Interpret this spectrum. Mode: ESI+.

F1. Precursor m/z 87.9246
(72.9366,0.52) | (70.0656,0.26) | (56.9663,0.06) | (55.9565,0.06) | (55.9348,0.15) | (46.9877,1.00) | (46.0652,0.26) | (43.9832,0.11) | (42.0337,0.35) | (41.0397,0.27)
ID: Likely inorganic or metal-containing ion. This scan alone may not settle the call. Estimated probability 0.78.

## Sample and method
Organism: Homo sapiens
Acquired on: 6545 Q-TOF LC/MS
Study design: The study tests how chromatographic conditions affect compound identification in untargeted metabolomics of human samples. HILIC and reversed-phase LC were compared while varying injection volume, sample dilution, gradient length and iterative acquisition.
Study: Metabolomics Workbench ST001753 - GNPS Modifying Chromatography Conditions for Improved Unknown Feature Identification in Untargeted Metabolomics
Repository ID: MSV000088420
